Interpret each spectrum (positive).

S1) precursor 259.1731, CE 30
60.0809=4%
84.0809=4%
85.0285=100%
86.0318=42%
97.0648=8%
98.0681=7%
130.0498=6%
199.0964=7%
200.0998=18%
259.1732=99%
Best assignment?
The ion is C13H24NO4+. What was isolated is the M+1 isotope of that ion.

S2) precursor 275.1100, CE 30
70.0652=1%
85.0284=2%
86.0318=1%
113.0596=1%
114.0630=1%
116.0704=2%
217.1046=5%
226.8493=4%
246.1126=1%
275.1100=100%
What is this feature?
Small ions: 116.0704 C5H10NO2+, 113.0596 C6H9O2+, 85.0284 C4H5O2+, 70.0652 C4H8N+. No confident formula. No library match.

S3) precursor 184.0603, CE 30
96.0445=19% <C5H6NO+>
97.0284=10% <C5H5O2+>
100.0757=12% <C5H10NO+>
101.0790=11%
124.0757=28%
125.0233=85% <C6H5O3+>
125.0789=25%
126.0913=37%
166.0862=15%
184.0605=100% <C8H10NO4+ precursor>
Annotation?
Likely formula C8H9NO4 ([M+H]+, ion C8H10NO4+).

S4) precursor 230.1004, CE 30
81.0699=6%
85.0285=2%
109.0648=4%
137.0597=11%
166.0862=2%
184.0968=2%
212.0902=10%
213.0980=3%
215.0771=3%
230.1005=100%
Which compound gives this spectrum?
Likely formula C13H12N2O2 ([M+H]+, ion C13H13N2O2+). What was isolated is the M+1 isotope of that ion.

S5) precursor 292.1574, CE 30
60.0808=6% <C3H10N+>
75.0264=41% <C3H7S+>
85.0285=21% <C4H5O2+>
89.0420=37% <C4H9S+>
103.0576=22% <C5H11S+>
130.0862=3% <C6H12NO2+>
131.0525=7% <C6H11OS+>
144.1019=3% <C7H14NO2+>
233.0841=8% <C10H17O4S+>
292.1575=100% <C13H26NO4S+ precursor>
Identity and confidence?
Tentative composition C13H26NO4S+. This scan alone may not settle the call.
Chance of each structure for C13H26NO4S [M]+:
- CSCCCCC(=O)OC(CC(=O)O)C[N+](C)(C)C (in silico), p=11%
- CCSCCCC(=O)OC(CC(=O)O)C[N+](C)(C)C (in silico), p=3%
- not listed, p=86%

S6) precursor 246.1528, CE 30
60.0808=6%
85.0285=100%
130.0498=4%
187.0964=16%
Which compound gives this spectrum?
Tentatively hexanoylglutamine, CCCCCC(=O)NC(CCC(N)=O)C(=O)O (C11H20N2O4, [M+H]+). Class: Carboxylic acids and derivatives. What was isolated is the M+1 isotope of that ion.

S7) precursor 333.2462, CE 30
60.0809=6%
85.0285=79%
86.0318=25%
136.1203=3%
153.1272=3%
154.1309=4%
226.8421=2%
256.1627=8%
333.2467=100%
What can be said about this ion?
The ion is C17H34NO5+. What was isolated is the M+1 isotope of that ion.

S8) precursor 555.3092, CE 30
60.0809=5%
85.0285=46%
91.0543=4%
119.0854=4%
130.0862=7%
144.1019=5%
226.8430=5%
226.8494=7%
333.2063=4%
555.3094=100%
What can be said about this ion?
Small ions: 144.1019 C7H14NO2+, 130.0862 C6H12NO2+, 119.0854 C9H11+, 91.0543 C7H7+, 85.0285 C4H5O2+, 60.0809 C3H10N+. Candidate ion formulas, none certain: C28H47N2O7S+ 0.48. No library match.

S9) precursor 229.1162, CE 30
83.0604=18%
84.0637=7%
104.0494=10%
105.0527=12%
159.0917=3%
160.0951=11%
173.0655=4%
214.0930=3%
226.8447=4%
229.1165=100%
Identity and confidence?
No confident formula. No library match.

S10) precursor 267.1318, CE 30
84.0445=58% <C4H6NO+>
85.0285=49% <C4H5O2+>
85.0478=24%
86.0318=19%
91.0543=33% <C7H7+>
130.0499=100% <C5H8NO3+>
131.0531=87%
132.0541=99%
250.0966=18%
267.1310=69% <C11H20N2NaO4+ precursor>
What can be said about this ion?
Tentatively hexanoylglutamine, CCCCCC(=O)NC(CCC(N)=O)C(=O)O (C11H20N2O4, [M+Na]+). Another ion of the same compound would help confirm this.

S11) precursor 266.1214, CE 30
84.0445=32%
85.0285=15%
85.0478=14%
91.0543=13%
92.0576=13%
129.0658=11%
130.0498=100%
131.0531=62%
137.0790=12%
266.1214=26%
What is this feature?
Likely Phenylacetylglutamine, NC(=O)CCC(NC(=O)Cc1ccccc1)C(=O)O (C13H16N2O4, [M+H]+). What was isolated is the M+1 isotope of that ion.

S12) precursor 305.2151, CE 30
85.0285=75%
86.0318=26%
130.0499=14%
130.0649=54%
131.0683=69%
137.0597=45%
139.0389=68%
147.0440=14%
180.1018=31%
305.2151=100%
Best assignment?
A weak lead: CAR 8:0;O, C15H29NO5, [M+H]+. What was isolated is the M+1 isotope of that ion.

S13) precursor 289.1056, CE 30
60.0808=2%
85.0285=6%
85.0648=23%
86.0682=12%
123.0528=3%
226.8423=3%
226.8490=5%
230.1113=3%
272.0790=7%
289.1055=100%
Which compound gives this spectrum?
Precursor loses NH3 to 272.0790. Small ions: 85.0648 C5H9O+, 85.0285 C4H5O2+, 60.0808 C3H10N+. No confident formula. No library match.

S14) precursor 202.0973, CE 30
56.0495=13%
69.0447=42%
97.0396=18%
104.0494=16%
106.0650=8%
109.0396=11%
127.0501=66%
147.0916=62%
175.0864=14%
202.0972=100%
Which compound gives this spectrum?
Precursor loses HCN to 175.0864. Small ions: 147.0916 C9H11N2+, 109.0396 C5H5N2O+, 106.0650 C7H8N+, 104.0494 C7H6N+, 97.0396 C4H5N2O+, 69.0447 C3H5N2+, 56.0495 C3H6N+. No confident formula. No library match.

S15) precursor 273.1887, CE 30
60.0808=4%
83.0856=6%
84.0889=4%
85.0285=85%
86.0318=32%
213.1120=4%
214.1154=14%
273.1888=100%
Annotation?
The ion is C14H26NO4+. Class: Fatty Acyls. What was isolated is the M+1 isotope of that ion.

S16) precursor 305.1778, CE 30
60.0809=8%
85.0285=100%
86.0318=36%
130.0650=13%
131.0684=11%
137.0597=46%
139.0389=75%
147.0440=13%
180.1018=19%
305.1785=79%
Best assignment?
Tentative composition C14H26NO6+. What was isolated is the M+1 isotope of that ion.

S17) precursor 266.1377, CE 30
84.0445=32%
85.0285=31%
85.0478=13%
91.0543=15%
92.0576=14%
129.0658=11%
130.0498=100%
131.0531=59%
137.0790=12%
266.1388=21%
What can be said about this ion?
Small ions: 130.0498 C5H8NO3+, 129.0658 C5H9N2O2+, 91.0543 C7H7+, 85.0285 C4H5O2+, 84.0445 C4H6NO+. No confident formula. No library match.

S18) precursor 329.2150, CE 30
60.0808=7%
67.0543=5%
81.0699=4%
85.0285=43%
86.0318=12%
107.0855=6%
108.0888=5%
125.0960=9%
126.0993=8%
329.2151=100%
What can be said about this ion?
The ion is C17H30NO5+. What was isolated is the M+1 isotope of that ion.

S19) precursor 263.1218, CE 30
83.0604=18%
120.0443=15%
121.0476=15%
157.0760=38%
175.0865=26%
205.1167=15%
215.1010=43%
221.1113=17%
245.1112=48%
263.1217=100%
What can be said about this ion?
Likely formula C13H15N3O3 ([M+H]+, ion C13H16N3O3+). Class: Azoles. What was isolated is the M+1 isotope of that ion.

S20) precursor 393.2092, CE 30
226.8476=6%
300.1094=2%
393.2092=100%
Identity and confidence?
The ion is C16H34NaO9+. Another ion of the same compound would help confirm this.

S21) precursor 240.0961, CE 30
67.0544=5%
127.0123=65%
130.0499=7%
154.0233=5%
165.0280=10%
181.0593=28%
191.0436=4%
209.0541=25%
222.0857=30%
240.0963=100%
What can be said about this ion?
The ion is C13H17ClNO+. What was isolated is the M+2 isotope of that ion.

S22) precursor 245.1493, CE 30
83.0604=44% <C4H7N2+>
84.0444=36% <C4H6NO+>
85.0285=43% <C4H5O2+>
104.0494=20% <C7H6N+>
129.0658=30% <C5H9N2O2+>
130.0498=100% <C5H8NO3+ (piece *C(CCC(N)=O)C(=O)O)>
147.0763=29% <C5H11N2O3+ (piece *NC(CCC(N)=O)C(=O)O)>
204.1129=20%
228.1122=46%
245.1498=20% <C11H21N2O4+ precursor>
Annotation?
Likely hexanoylglutamine, CCCCCC(=O)NC(CCC(N)=O)C(=O)O (C11H20N2O4, [M+H]+).
Chance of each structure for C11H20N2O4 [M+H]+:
- hexanoylglutamine, CCCCCC(=O)NC(CCC(N)=O)C(=O)O, p=76%
- 5-amino-4-(hexanoylamino)-5-oxopentanoic acid, CCCCCC(=O)NC(CCC(=O)O)C(N)=O, p=7%
- isocaproylglutamine, CC(C)CCC(=O)NC(CCC(N)=O)C(=O)O, p=4%
- not listed, p=13%

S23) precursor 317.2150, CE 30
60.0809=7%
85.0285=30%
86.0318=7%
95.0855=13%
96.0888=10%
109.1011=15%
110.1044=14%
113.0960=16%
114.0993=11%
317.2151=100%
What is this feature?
Probably CAR 9:1;O, C16H29NO5, as [M+H]+. What was isolated is the M+1 isotope of that ion.

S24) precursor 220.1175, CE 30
84.0444=64% <C4H6NO+>
90.0550=91% <C3H8NO2+>
91.0542=30% <C7H7+>
97.1012=16% <C7H13+>
102.0549=54% <C4H8NO2+>
125.0960=18% <C8H13O+>
184.0967=18% <C9H14NO3+>
202.1072=30% <C9H16NO4+>
203.1099=39%
220.1179=100% <C9H18NO5+ precursor>
What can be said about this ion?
Tentatively pantothenic acid, CC(C)(CO)C(O)C(=O)NCCC(=O)O or a related isomer (C9H17NO5, [M+H]+).
Chance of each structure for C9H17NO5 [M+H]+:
- pantothenic acid, CC(C)(CO)C(O)C(=O)NCCC(=O)O, p=26%
- not listed, p=74%

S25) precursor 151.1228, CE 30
45.0334=1%
89.0597=1%
95.0856=1% <C7H11+>
105.0699=1% <C8H9+>
109.0647=1%
109.0760=1% <C6H9N2+>
123.0803=1%
123.0919=1% <C7H11N2+>
151.1228=100% <C9H15N2+ precursor>
What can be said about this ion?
Likely formula C9H14N2 ([M+H]+, ion C9H15N2+).

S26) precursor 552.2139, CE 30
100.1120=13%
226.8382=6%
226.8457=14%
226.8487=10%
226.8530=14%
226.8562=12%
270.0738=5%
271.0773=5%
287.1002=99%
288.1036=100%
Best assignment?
The ion is C26H32N4NaO8+. What was isolated is the M+1 isotope of that ion.

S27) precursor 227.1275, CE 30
85.0285=100% <C4H5O2+>
97.1012=3%
125.0710=3%
227.1278=9% <C12H19O4+ precursor>
What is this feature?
Likely formula C12H18O4 ([M+H]+, ion C12H19O4+).

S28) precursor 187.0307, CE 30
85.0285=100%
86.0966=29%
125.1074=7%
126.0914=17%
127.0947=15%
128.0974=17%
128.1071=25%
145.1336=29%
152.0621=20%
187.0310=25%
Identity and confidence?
No confident formula. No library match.

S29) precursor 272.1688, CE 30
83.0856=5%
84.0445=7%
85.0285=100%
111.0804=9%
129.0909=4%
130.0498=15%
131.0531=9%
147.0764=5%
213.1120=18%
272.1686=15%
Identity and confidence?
Likely formula C13H22N2O4 ([M+H]+, ion C13H23N2O4+). What was isolated is the M+1 isotope of that ion.

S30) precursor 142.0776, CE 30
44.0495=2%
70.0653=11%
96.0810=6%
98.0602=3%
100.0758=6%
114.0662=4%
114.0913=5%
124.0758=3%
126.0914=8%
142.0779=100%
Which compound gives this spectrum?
No confident formula. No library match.

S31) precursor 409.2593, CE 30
144.0807=100% <C10H10N+>
205.1334=54% <C12H17N2O+>
409.2597=10% <C24H33N4O2+ precursor>
Which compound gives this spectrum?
Tentative composition C24H33N4O2+.

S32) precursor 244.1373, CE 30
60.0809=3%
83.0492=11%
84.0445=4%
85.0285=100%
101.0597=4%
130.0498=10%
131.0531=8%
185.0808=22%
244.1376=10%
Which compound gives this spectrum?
The ion is C11H19N2O4+. What was isolated is the M+1 isotope of that ion.

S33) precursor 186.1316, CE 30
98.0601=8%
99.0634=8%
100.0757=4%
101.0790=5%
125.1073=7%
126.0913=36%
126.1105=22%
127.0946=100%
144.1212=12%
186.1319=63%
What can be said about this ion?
The ion is C9H17N2O2+. What was isolated is the M+1 isotope of that ion.

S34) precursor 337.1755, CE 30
60.0809=6% <C3H10N+>
85.0285=39% <C4H5O2+>
94.0651=15% <C6H8N+>
130.0651=8% <C9H8N+>
144.1019=4% <C7H14NO2+>
148.0757=44% <C9H10NO+>
176.0705=23% <C10H10NO2+>
194.0811=4% <C10H12NO3+>
278.1022=6% <C14H16NO5+>
337.1758=100% <C17H25N2O5+ precursor>
Which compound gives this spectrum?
Tentative composition C17H25N2O5+.
